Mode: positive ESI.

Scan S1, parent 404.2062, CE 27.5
59.0020	7
68.9840	7
91.0548	9	C7H7+
107.0496	8	C7H7O+
136.0519	15	C8H8O2+•
151.0751	29	C9H11O2+
165.0911	9	C10H13O2+
182.0516	8
205.0854	16	C12H13O3+ loss of C10H17NO3
286.1197	22	C17H18O4+•
300.1340	8
320.3285	7
343.1536	100	C20H23O5+ loss of C2H7NO
Annotation: Tentative composition C22H30NO6+.

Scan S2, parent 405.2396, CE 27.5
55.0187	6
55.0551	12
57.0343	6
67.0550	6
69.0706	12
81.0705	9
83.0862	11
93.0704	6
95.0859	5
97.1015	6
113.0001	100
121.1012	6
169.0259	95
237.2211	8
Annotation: Small ions: 121.1012 C9H13+, 97.1015 C7H13+, 93.0704 C7H9+. Candidate ion formulas, none certain: C20H38O6P+ (61% of fragment height). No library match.

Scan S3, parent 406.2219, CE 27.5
71.0498	65	C4H7O+
95.0496	49	C6H7O+
113.0600	91	C6H9O2+
124.0519	35	C7H8O2+•
139.0752	100	C8H11O2+
151.0753	51	C9H11O2+
167.0703	33	C9H11O3+
179.1065	67	C11H15O2+
191.0698	30	C11H11O3+
191.1066	39	C12H15O2+
205.1218	26	C13H17O2+
209.0809	21	C11H13O4+ loss of C11H19NO2
233.1168	36	C14H17O3+ loss of C8H15NO3
371.1850	56	C22H27O5+ loss of H2O + NH3
Annotation: Tentatively Piperenone, C=CCC1=CC2(OC)C(C)C(c3ccc(OC)c(OC)c3)OC2(OC)CC1=O or a related isomer (C22H28O6, [M+NH4]+).
Candidates for C22H28O6 [M+NH4]+, with the chance of each: Piperenone, C=CCC1=CC2(OC)C(C)C(c3ccc(OC)c(OC)c3)OC2(OC)CC1=O, p=0.37; other, p=0.63

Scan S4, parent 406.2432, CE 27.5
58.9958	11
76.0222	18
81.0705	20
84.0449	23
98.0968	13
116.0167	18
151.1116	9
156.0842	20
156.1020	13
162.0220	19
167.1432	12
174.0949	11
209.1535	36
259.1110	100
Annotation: Composition C19H36NO8+; not identified further. Much of the strong signal is not assigned to this ion.

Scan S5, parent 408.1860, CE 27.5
167.0702	100	C9H11O3+
193.0861	4	C11H13O3+
211.0962	15	C11H15O4+ loss of C6H15NO6
229.1065	11	C11H17O5+ loss of C6H13NO5
257.0437	5
Annotation: Tentatively COc1cc(CC(O)CO)cc(OC)c1OC1OC(CO)C(O)C(O)C1O or a related isomer (C17H26O10, [M+NH4]+).
Candidates for C17H26O10 [M+NH4]+, with the chance of each: COc1cc(CC(O)CO)cc(OC)c1OC1OC(CO)C(O)C(O)C1O, p=0.52; Todatriol glucoside, COc1cc(CC(O)COC2OC(CO)C(O)C(O)C2O)cc(O)c1OC, p=0.10; COc1cc(CC(O)COC2OC(CO)C(O)C(O)C2O)cc(OC)c1O, p=0.06; other, p=0.32

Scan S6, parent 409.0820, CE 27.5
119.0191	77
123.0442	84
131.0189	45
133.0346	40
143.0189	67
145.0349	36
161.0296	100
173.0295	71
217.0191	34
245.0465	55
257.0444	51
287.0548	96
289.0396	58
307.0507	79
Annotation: Small ions: 123.0442 C7H7O2+. No confident formula. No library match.

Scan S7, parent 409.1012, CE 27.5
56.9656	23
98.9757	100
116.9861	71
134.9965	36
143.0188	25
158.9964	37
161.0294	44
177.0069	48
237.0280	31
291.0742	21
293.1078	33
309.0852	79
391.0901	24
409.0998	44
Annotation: Reads as calcium adduct ion (CaC14H25O11+).

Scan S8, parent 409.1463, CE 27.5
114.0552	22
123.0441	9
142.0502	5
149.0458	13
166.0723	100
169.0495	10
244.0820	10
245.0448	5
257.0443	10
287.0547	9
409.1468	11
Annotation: Candidate ion formulas, none certain: C16H21N6O7+ (100% of fragment height). Top candidate: [M+H]+ of C16H20N6O7. Under C16H21N6O7+: peaks explained: 244.0820 C10H14NO6+, 169.0495 C8H9O4+, 166.0723 C6H8N5O+, 149.0458 C6H5N4O+, 142.0502 C6H8NO3+, 123.0441 C7H7O2+, 114.0552 C5H8NO2+. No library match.

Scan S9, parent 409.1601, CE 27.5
123.0441	10	C7H7O2+
239.0814	7
243.1127	7	C14H15N2O2+ loss of C5H10O6
253.0968	7
257.0446	9
268.0841	6
271.1075	30	C15H15N2O3+ loss of C4H10O5
287.0547	13
313.1178	8	C17H17N2O4+ loss of C2H8O4
323.1022	9	C18H15N2O4+ loss of CH10O4
341.1128	18	C18H17N2O5+ loss of CH8O3
373.1391	14	C19H21N2O6+ loss of 2 H2O
391.1496	24	C19H23N2O7+ loss of H2O
409.1598	100	C19H25N2O8+ (precursor)
Annotation: Tentative composition C19H25N2O8+.

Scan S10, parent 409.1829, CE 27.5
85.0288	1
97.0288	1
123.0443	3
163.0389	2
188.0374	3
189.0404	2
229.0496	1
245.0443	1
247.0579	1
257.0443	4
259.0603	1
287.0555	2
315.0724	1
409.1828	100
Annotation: Small ions: 123.0443 C7H7O2+, 97.0288 C5H5O2+, 85.0288 C4H5O2+. No confident formula. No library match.

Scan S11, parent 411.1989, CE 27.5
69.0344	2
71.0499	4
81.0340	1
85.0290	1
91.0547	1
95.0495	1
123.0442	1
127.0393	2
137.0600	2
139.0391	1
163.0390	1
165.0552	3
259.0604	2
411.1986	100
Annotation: Small ions: 139.0391 C7H7O3+, 137.0600 C8H9O2+, 127.0393 C6H7O3+, 123.0442 C7H7O2+, 95.0495 C6H7O+, 91.0547 C7H7+, 85.0290 C4H5O2+, 81.0340 C5H5O+. No confident formula. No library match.

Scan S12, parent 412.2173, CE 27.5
57.0343	37	C3H5O+
61.0291	11	C2H5O2+
69.0343	67	C4H5O+
73.0291	44	C3H5O2+
83.0862	9	C6H11+
85.0290	100	C4H5O2+
87.0447	31	C4H7O2+
97.0289	61	C5H5O2+
109.0288	9	C6H5O2+
115.0392	62	C5H7O3+
127.0391	19	C6H7O3+
133.0495	50	C5H9O4+
145.0495	29	C6H9O4+
163.0600	10	C6H11O5+
Annotation: Tentatively CC(C)=CCCOC1OC(COC2OCC(O)(CO)C2O)C(O)C(O)C1O or a related isomer (C17H30O10, [M+NH4]+).

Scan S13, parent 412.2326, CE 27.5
59.0500	100	C3H7O+
71.0498	22	C4H7O+
81.0705	26	C6H9+
85.0654	23	C5H9O+
93.0703	29	C7H9+
95.0861	20	C7H11+
107.0859	33	C8H11+
125.0960	23	C8H13O+
135.1171	19	C10H15+
143.1064	24	C8H15O2+
149.0595	25	C9H9O2+
153.1272	33	C10H17O+
177.0548	24	C10H9O3+
189.0909	26	C12H13O2+
Annotation: Likely formula C21H30O7 ([M+NH4]+, ion C21H34NO7+).

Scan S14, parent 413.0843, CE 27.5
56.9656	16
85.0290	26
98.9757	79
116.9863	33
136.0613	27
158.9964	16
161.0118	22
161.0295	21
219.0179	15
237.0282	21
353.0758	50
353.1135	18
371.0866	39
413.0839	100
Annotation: Small ions: 85.0290 C4H5O2+. No confident formula. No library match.

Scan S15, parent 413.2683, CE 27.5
81.0705	88	C6H9+
91.0546	31	C7H7+
93.0705	37	C7H9+
95.0861	47	C7H11+
105.0702	74	C8H9+
107.0856	34	C8H11+
109.1015	45	C8H13+
119.0857	46	C9H11+
133.1011	40	C10H13+
147.1167	46	C11H15+
151.0752	100	C9H11O2+
165.0912	36	C10H13O2+
175.1116	33	C12H15O+
203.1790	55	C15H23+
Annotation: Tentative composition C26H37O4+.

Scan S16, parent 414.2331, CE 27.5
55.0187	9	C3H3O+
57.0343	13	C3H5O+
61.0292	13	C2H5O2+
69.0342	28	C4H5O+
73.0291	69	C3H5O2+
85.0290	100	C4H5O2+
97.0289	53	C5H5O2+
109.0285	8	C6H5O2+
115.0392	27	C5H7O3+
127.0390	34	C6H7O3+
133.0495	38	C5H9O4+
145.0495	54	C6H9O4+
163.0601	24	C6H11O5+
241.0701	7
Annotation: Tentatively hexyl 6-O-pentopyranosylhexopyranoside, CCCCCCOC1OC(COC2OCC(O)C(O)C2O)C(O)C(O)C1O or a related isomer (C17H32O10, [M+NH4]+). Class: Fatty Acyls.
Candidates for C17H32O10 [M+NH4]+, with the chance of each: hexyl 6-O-pentopyranosylhexopyranoside, CCCCCCOC1OC(COC2OCC(O)C(O)C2O)C(O)C(O)C1O, p=0.62; 1-Hexanol arabinosylglucoside, CCCCCCOC1OC(COC2OC(CO)C(O)C2O)C(O)C(O)C1O, p=0.03; other, p=0.35

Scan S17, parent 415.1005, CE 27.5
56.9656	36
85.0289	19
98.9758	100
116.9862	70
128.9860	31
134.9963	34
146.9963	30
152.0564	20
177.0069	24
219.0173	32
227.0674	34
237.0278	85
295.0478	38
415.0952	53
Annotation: Reads as calcium adduct ion (CaC12H25NO12+).

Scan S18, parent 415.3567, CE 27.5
57.0707	15	C4H9+
69.0706	20	C5H9+
71.0863	10	C5H11+
81.0704	14	C6H9+
95.0860	17	C7H11+
105.0702	10	C8H9+
107.0859	10	C8H11+
109.1015	10	C8H13+
119.0855	14	C9H11+
121.0649	62	C8H9O+
145.1012	10	C11H13+
161.0961	18	C11H13O+
397.3467	14	C28H45O+ loss of H2O
415.3568	100	C28H47O2+ (precursor)
Annotation: Likely formula C28H46O2 ([M+H]+, ion C28H47O2+).
Candidates for C28H46O2 [M+H]+, with the chance of each: 7-Ketocampesterol, CC(C)C(C)CCC(C)C1CCC2C3C(=O)C=C4CC(O)CCC4(C)C3CCC12C, p=0.12; CC(C)C(C)CCC(C)C1CCC2C3C(C=O)=C4CC(O)CCC4(C)C3CCC12C, p=0.10; 5a-Campestan-3,6-dion, CC(C)C(C)CCC(C)C1CCC2C3CC(=O)C4CC(=O)CCC4(C)C3CCC12C, p=0.04; CCC(CCCC1CCC2C3C(=O)C=C4CC(O)CCC4(C)C3CCC12C)C(C)C, p=0.04; CC(CCCC(C)(C)C)C1CCC2C3C(=O)C=C4CC(O)CCC4(C)C3CCC12C, p=0.03; other, p=0.67

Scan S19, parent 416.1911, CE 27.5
69.0341	18	C4H5O+
85.0288	23	C4H5O2+
105.0702	22	C8H9+
121.0649	20	C8H9O+
133.0647	24	C9H9O+
149.0594	20	C9H9O2+
161.0594	37	C10H9O2+
167.0704	100	C9H11O3+
181.0856	28	C10H13O3+
193.0864	30	C11H13O3+
211.0966	47	C11H15O4+
237.1121	18	C13H17O4+ loss of C6H13NO5
254.1389	45	C13H20NO4+ loss of C6H10O5
255.0497	39	C11H11O7+ loss of C8H19NO2
Annotation: Tentative composition C19H30NO9+.

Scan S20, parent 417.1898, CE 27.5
91.0546	5	C7H7+
107.0494	9	C7H7O+
145.0647	7	C10H9O+
151.0752	100	C9H11O2+
167.0702	65	C9H11O3+
173.0598	9	C11H9O2+
176.0831	10	C11H12O2+•
179.0701	7	C10H11O3+
181.0494	20	C9H9O4+
181.0855	14	C10H13O3+
191.0703	6	C11H11O3+
207.1013	16	C12H15O3+
233.0802	5	C13H13O4+ loss of C10H16O3
387.1429	8	C21H23O7+ loss of C2H6
Annotation: Tentatively COc1ccc(CC2C(=O)OCC2Cc2cc(OC)c(OC)c(OC)c2)cc1OC or a related isomer (C23H28O7, [M+H]+). Class: Furanoid lignans.
Candidates for C23H28O7 [M+H]+, with the chance of each: COc1ccc(CC2C(=O)OCC2Cc2cc(OC)c(OC)c(OC)c2)cc1OC, p=0.40; other, p=0.60

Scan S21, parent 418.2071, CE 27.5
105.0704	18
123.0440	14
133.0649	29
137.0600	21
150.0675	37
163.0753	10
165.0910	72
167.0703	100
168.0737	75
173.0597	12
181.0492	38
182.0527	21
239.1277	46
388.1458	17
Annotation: Small ions: 137.0600 C8H9O2+, 123.0440 C7H7O2+, 105.0704 C8H9+. No confident formula. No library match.

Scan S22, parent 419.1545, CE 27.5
85.0291	9	C4H5O2+
89.0602	12	C4H9O2+
123.0441	8	C7H7O2+
127.0389	6	C6H7O3+
137.0596	10	C8H9O2+
141.0546	100	C7H9O3+
147.0437	6	C9H7O2+
153.0546	7	C8H9O3+
165.0548	13	C9H9O3+
167.0703	12	C9H11O3+
183.0656	13	C9H11O4+
207.0651	7	C11H11O4+
330.1088	15
344.1243	8
Annotation: Likely formula C18H26O11 ([M+H]+, ion C18H27O11+).

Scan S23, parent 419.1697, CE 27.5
107.0496	26	C7H7O+
123.0442	21	C7H7O2+
131.0858	15	C10H11+
159.0803	21	C11H11O+
167.0702	86	C9H11O3+
183.0652	31	C9H11O4+
187.0752	18	C12H11O2+
219.1014	23	C13H15O3+
249.1120	97	C14H17O4+ loss of C8H10O4
287.0546	100	C15H11O6+ loss of C7H16O2
307.0968	19	C19H15O4+ loss of C3H12O4
369.1329	58	C21H21O6+ loss of CH6O2
389.1606	15	C21H25O7+ loss of CH2O
401.1596	70	C22H25O7+ loss of H2O
Annotation: [M+H]+ of C22H26O8; probably syringaresinol, COc1cc(C2OCC3C(c4cc(OC)c(O)c(OC)c4)OCC23)cc(OC)c1O or a near isomer.
Candidates, with the chance of each: syringaresinol, COc1cc(C2OCC3C(c4cc(OC)c(O)c(OC)c4)OCC23)cc(OC)c1O as [M+H]+, p=0.48; COc1cc2c(c(OC)c1O)OCC1Cc3cc(OC)c(O)c(OC)c3C2C1CO as [M+H]+, p=0.04; COc1cc(C2OC(c3cc(OC)c(O)c(OC)c3)C(CO)C2CO)cc(OC)c1O as [M+H-H2O]+, p=0.04; other, p=0.44

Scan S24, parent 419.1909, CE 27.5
55.0187	43	C3H3O+
103.0546	26	C8H7+
105.0702	17	C8H9+
107.0493	18	C7H7O+
131.0491	20	C9H7O+
161.0596	17	C10H9O2+
163.0754	20	C10H11O2+
167.0702	77	C9H11O3+
177.0547	45	C10H9O3+
181.0494	100	C9H9O4+
191.0701	83	C11H11O3+
209.0807	78	C11H13O4+
249.1122	27
401.1596	24
Annotation: Tentative composition C19H31O10+.

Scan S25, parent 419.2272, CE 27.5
69.0343	30	C4H5O+
85.0290	53	C4H5O2+
91.0547	100	C7H7+
97.0288	40	C5H5O2+
105.0703	53	C8H9+
131.0493	30	C9H7O+
141.0545	55	C7H9O3+
145.1012	36	C11H13+
159.1168	47	C12H15+
185.1325	40	C14H17+
203.1425	31	C14H19O+
221.1545	31	C14H21O2+ loss of C6H14O7
231.0895	30
239.1642	73	C14H23O3+ loss of C6H12O6
Annotation: Likely formula C20H34O9 ([M+H]+, ion C20H35O9+).

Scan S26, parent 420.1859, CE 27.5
59.0500	79	C3H7O+
69.0342	40	C4H5O+
81.0340	33	C5H5O+
85.0290	85	C4H5O2+
87.0446	100	C4H7O2+
97.0288	72	C5H5O2+
105.0549	68	C4H9O3+
107.0492	30	C7H7O+
109.0288	29	C6H5O2+
127.0392	61	C6H7O3+
141.0546	88	C7H9O3+
142.0580	54
145.0493	43	C6H9O4+
249.0969	29	C10H17O7+ loss of C8H13NO3
Annotation: Likely formula C18H26O10 ([M+NH4]+, ion C18H30NO10+).

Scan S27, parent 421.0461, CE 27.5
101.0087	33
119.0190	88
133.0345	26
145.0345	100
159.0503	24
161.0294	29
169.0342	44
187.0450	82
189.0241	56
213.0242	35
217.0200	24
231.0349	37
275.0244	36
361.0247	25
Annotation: Mass differences fit C2H4O2 to 361.0247. No confident formula. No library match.

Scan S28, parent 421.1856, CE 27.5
107.0495	30	C7H7O+
121.0650	24	C8H9O+
123.0442	25	C7H7O2+
129.0699	32	C10H9+
137.0595	24	C8H9O2+
147.0440	47	C9H7O2+
149.0599	27	C9H9O2+
153.0546	35	C8H9O3+
167.0704	100	C9H11O3+
175.0753	99	C11H11O2+
181.0859	78	C10H13O3+
301.1069	27	C17H17O5+ loss of C5H12O3
346.1405	33	C19H22O6+•
347.1486	71	C19H23O6+ loss of C3H6O2
Annotation: Likely formula C22H28O8 ([M+H]+, ion C22H29O8+).

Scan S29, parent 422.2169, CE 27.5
67.0550	67	C5H7+
79.0548	44	C6H7+
81.0705	79	C6H9+
91.0548	67	C7H7+
93.0704	49	C7H9+
95.0496	42	C6H7O+
95.0859	51	C7H11+
109.1016	47	C8H13+
123.0443	50	C7H7O2+
135.0440	52	C8H7O2+
139.0385	44	C7H7O3+
165.0909	40	C10H13O2+
271.0596	100
330.2136	54
Annotation: Tentative composition C22H32NO7+.

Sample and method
Species named by the depositors: Cinnamomum camphora
Mass spectrometer: Q Exactive
Title: Reference metabolome of Cinnamomum camphora, several tissues, redundant spectra removed
